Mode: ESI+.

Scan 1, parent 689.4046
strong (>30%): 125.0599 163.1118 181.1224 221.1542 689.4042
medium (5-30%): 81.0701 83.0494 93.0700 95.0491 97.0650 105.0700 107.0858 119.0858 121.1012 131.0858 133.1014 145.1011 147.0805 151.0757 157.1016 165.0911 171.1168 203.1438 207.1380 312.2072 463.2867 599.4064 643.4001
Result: Losses from the precursor: CH2O2 to 643.4001. Candidate ion formulas, none certain: C42H57O8+ (93% of fragment height); C34H61N2O10S+ (97% of fragment height). The first would be C42H56O8 as [M+H]+. Under C42H57O8+: assigned ions: 643.4001 C41H55O6+, 221.1542 C14H21O2+, 207.1380 C13H19O2+, 203.1438 C14H19O+, 181.1224 C11H17O2+, 171.1168 C13H15+, 165.0911 C10H13O2+, 163.1118 C11H15O+, 157.1016 C12H13+, 151.0757 C9H11O2+, 147.0805 C10H11O+, 145.1011 C11H13+, 133.1014 C10H13+, 131.0858 C10H11+, 125.0599 C7H9O2+, 121.1012 C9H13+, 119.0858 C9H11+, 107.0858 C8H11+, 105.0700 C8H9+, 97.0650 C6H9O+, 95.0491 C6H7O+, 93.0700 C7H9+, 83.0494 C5H7O+, 81.0701 C6H9+. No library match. It comes off at 14.8 min.

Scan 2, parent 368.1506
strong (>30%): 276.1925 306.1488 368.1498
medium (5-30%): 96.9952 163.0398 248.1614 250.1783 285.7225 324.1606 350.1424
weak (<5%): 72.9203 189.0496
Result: Candidate ion formulas, none certain: C16H27NNaO5S+ (78% of fragment height). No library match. It comes off at 15.6 min.

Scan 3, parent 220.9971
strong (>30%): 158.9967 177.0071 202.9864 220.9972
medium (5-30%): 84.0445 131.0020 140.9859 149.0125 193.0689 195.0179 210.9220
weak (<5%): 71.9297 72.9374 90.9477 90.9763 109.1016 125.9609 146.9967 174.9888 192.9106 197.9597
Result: Likely metal adduct ion. Confidence 0.51. It comes off at 17.1 min.

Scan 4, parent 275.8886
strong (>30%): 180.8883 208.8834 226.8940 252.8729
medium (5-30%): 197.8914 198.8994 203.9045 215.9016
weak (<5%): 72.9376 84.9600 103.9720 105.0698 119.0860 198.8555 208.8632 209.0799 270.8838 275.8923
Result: Likely inorganic or metal-containing ion. Confidence 0.80. It comes off at 16.2 min.

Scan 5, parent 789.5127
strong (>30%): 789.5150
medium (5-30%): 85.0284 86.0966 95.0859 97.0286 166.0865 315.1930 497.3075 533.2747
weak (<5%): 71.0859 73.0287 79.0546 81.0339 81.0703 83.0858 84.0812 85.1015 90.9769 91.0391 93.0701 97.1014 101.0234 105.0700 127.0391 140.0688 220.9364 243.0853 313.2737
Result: By mass alone: 127.0391 C6H7O3+, 105.0700 C8H9+, 101.0234 C4H5O3+, 97.1014 C7H13+, 97.0286 C5H5O2+, 95.0859 C7H11+, 93.0701 C7H9+, 91.0391 C3H7O3+, 86.0966 C5H12N+, 85.1015 C6H13+, 85.0284 C4H5O2+, 84.0812 C5H10N+, 83.0858 C6H11+, 81.0703 C6H9+, 81.0339 C5H5O+, 79.0546 C6H7+, 73.0287 C3H5O2+, 71.0859 C5H11+. Often a marker: 86.0966 (leucine or isoleucine immonium), 84.0812 (lysine or pipecolate immonium); isomers are possible. No confident formula. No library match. It comes off at 15.5 min.

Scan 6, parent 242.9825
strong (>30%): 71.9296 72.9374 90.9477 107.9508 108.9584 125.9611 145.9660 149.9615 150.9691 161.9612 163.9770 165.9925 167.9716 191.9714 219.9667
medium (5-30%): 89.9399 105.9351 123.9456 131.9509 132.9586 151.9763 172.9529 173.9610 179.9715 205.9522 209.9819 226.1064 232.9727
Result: Likely inorganic or metal-containing ion. Confidence 0.80. It comes off at 18.0 min.

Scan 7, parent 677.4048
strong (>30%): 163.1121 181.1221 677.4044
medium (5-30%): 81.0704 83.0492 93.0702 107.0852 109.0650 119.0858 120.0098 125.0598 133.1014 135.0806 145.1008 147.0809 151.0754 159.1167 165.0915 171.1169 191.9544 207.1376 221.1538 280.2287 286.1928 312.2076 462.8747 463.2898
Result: Candidate ion formulas, none certain: C41H57O8+ (92% of fragment height). The first would be C41H56O8 as [M+H]+. Under C41H57O8+: peaks explained: 221.1538 C14H21O2+, 207.1376 C13H19O2+, 181.1221 C11H17O2+, 171.1169 C13H15+, 165.0915 C10H13O2+, 163.1121 C11H15O+, 159.1167 C12H15+, 151.0754 C9H11O2+, 147.0809 C10H11O+, 145.1008 C11H13+, 135.0806 C9H11O+, 133.1014 C10H13+, 125.0598 C7H9O2+, 119.0858 C9H11+, 109.0650 C7H9O+, 107.0852 C8H11+, 93.0702 C7H9+, 83.0492 C5H7O+, 81.0704 C6H9+. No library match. It comes off at 14.8 min.

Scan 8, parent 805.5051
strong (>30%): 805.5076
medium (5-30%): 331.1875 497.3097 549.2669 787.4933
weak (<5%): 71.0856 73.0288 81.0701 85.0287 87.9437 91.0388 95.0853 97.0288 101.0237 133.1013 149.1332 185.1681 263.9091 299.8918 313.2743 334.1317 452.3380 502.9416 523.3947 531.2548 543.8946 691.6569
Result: Losses from the precursor: H2O to 787.4933. By mass alone: 149.1332 C11H17+, 133.1013 C10H13+, 101.0237 C4H5O3+, 97.0288 C5H5O2+, 95.0853 C7H11+, 91.0388 C3H7O3+, 85.0287 C4H5O2+, 81.0701 C6H9+, 73.0288 C3H5O2+, 71.0856 C5H11+. No confident formula. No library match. It comes off at 15.3 min.

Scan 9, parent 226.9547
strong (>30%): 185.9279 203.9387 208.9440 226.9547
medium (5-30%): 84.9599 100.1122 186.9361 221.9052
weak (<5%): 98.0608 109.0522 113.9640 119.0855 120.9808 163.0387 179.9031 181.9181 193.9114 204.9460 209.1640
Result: Likely inorganic or metal-containing ion. Confidence 0.80. It comes off at 16.3 min.

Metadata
Species: Solanum lycopersicum
Instrument: Q Exactive
Study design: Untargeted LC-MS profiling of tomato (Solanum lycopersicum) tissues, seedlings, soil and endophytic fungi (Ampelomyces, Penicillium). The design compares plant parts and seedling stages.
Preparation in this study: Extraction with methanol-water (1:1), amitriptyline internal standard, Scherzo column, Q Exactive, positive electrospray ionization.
Sample metadata: time: 2 days post planting; material: Seedling; method: Scherzo column, positive ESI, Q Exactive; extract: methanol-water (1:1)
Project: Tomato Endophyte Positive Mode
Tags: Tomato, Endophyte
